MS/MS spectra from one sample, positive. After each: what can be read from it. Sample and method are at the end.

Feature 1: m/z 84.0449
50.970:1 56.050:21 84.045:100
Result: C4H6NO+; most likely C4H5NO as [M+H]+. No structure assigned. Estimated probability 0.73. RT 7.7 min.
Fragment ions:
84.045 = precursor
56.050 = C3H6N+

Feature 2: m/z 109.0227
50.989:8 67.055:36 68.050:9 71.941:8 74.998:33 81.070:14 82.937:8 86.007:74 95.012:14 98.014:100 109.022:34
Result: No confident match or formula. RT 7.9 min.

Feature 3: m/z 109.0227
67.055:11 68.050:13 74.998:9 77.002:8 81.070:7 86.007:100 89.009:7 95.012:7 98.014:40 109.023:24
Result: Unknown. RT 7.7 min.

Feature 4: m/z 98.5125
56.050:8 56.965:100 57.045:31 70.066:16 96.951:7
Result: No annotation. RT 7.9 min.

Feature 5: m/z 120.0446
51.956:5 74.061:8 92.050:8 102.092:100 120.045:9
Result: Ion formula probably C7H6NO+. The call may need more than this one scan. RT 7.9 min.

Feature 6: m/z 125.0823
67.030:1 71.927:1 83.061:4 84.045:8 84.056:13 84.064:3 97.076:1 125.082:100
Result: Fragments with one fitting formula: 97.076 C5H9N2+, 84.045 C4H6NO+, 83.061 C4H7N2+, 67.030 C3H3N2+. Possible markers: 84.045 (glutamate or glutamine fragment). RT 8.1 min.

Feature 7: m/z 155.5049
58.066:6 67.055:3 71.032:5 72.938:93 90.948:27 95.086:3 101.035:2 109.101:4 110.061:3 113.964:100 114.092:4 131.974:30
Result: Reads as inorganic or metal-containing ion. Estimated probability 0.80. RT 7.9 min.

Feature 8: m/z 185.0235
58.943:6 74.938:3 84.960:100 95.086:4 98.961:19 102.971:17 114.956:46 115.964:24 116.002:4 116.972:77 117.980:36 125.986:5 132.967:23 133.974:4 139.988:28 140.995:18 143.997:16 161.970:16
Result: Reads as inorganic or metal-containing ion. Estimated probability 0.80. RT 7.9 min.

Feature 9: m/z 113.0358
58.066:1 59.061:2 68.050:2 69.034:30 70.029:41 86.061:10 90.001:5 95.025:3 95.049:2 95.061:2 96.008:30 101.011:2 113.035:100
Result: Tentatively Uracil, O=c1cc[nH]c(=O)[nH]1 (C4H4N2O2, [M+H]+). Estimated probability 0.52. RT 7.8 min.
Chance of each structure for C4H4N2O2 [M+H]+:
Uracil, O=c1cc[nH]c(=O)[nH]1 (0.52)
none of these (0.48)
Fragment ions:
113.035 = precursor
96.008 = C4H2NO2+
95.025 = C4H3N2O+
70.029 = C3H4NO+

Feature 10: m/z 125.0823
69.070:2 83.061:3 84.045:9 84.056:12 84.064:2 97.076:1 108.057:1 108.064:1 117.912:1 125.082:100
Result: Fragments with one fitting formula: 97.076 C5H9N2+, 84.045 C4H6NO+, 83.061 C4H7N2+, 69.070 C5H9+. Possible markers: 84.045 (glutamate or glutamine fragment). RT 7.9 min.

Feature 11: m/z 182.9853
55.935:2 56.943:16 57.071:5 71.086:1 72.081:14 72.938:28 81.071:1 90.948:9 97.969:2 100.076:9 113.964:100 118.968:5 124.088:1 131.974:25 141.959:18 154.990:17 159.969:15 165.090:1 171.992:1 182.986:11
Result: Reads as inorganic or metal-containing ion. Estimated probability 0.80. RT 7.9 min.

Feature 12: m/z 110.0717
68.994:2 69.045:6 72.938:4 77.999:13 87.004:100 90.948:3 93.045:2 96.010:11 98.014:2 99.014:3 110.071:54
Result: C5H8N3+; most likely C5H7N3 as [M+H]+. No structure assigned. Much of the strong signal is not assigned to this ion. RT 7.8 min.

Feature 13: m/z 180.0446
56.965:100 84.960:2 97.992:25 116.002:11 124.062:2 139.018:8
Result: Reads as calcium adduct ion (CaC6H10N3O+). Estimated probability 0.90. RT 7.8 min.

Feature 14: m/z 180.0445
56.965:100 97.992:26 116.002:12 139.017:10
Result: Reads as calcium adduct ion (CaC6H10N3O+). Estimated probability 0.90. RT 8.0 min.

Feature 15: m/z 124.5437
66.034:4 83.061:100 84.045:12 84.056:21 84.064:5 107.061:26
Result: No confident match or formula. RT 8.1 min.

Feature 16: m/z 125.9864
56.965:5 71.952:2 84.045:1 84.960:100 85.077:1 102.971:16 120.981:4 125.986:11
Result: Reads as calcium adduct ion (CaC3H4NO2+). Estimated probability 0.65. RT 8.0 min.

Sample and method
Acquired on: Q Exactive Plus
Extract: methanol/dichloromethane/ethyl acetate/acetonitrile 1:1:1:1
State: OK
Method: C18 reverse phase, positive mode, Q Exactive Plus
Setting: city: McLoud
Material: backyard soil
Title: Universtiy of Oklahoma USA soils 2019
MassIVE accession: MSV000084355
